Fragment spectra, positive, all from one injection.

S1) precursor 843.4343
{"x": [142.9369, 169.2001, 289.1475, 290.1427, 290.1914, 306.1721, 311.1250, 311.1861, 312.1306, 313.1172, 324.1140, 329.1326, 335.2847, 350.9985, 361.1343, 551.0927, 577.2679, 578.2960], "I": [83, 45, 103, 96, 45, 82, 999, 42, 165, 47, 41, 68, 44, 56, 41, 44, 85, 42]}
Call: Ion formula probably C42H67O17+. This ion alone may not settle the call. Estimated probability 0.55. It comes off at 319 s.
Fragment ions: 361.1343 C12H25O12+; 329.1326 C26H17+; 311.1861 C17H27O5+; 311.1250 C19H19O4+

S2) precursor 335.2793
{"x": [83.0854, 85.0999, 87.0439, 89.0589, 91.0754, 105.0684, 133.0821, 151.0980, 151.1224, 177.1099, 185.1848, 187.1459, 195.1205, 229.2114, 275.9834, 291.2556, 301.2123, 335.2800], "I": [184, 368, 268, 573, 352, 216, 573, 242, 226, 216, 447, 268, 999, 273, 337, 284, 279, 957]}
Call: Ion C18H39O5+, likely [M+H]+ of C18H38O5; structure open. Much of the strong signal is not assigned to this ion. It comes off at 319 s.

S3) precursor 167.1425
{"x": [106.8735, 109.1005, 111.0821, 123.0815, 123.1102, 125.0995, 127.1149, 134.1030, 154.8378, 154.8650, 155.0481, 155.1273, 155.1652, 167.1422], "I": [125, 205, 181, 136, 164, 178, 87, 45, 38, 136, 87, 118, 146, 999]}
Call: Ion C11H19O+, likely [M+H]+ of C11H18O; structure open. It comes off at 324 s.

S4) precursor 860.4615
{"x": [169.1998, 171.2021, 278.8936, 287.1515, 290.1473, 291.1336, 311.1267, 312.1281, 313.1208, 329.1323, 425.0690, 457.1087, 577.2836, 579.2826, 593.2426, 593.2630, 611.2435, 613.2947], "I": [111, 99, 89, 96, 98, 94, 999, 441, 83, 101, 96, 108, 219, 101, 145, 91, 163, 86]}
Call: Ion formula probably C42H70NO17+. A better scan would help confirm this. Estimated probability 0.69. It comes off at 324 s.
Fragment ions: 593.2630 C23H45O17+; 593.2426 C26H41O15+; 577.2836 C27H45O13+; 329.1323 C26H17+; 313.1208 C22H17O2+; 311.1267 C19H19O4+

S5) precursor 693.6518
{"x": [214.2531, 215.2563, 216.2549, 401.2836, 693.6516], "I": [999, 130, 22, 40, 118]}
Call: Ranked ion formulas (unconfirmed): C43H85N2O4+ (score 0.09, explains 55%). It comes off at 327 s.

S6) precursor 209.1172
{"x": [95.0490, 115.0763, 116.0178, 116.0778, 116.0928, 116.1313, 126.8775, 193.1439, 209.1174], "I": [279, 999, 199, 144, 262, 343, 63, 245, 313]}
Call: Tentatively 2-Phenoxyethyl isobutyrate, CC(C)C(=O)OCCOc1ccccc1 (C12H16O3, [M+H]+). Likely class: Phenol ethers. Estimated probability 0.51. It comes off at 327 s.
Fragment ions: 209.1174 precursor; 115.0763 C6H11O2+ (C6H6O lost); 95.0490 C6H7O+
Structure candidates for C12H16O3 [M+H]+, most likely first: 0.51 2-Phenoxyethyl isobutyrate, CC(C)C(=O)OCCOc1ccccc1; 0.49 other

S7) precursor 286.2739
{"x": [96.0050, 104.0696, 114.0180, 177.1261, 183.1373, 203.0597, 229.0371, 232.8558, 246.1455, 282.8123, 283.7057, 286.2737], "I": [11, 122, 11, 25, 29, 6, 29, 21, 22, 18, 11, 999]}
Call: Ion formula probably C17H36NO2+. It comes off at 328 s.

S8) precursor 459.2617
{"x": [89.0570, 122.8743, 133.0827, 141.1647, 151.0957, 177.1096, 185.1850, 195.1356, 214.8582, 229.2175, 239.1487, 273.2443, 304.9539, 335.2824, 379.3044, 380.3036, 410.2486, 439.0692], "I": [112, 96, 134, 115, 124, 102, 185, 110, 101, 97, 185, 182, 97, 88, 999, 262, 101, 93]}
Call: Precursor loses SO3 to 379.3044. By mass alone: 141.1647 C10H21+. It comes off at 329 s.

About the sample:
Study organism: Homo sapiens
MS platform: maXis
Method: UPLC-Q-TOF maXis positive mode
Material: personal beauty product
Study: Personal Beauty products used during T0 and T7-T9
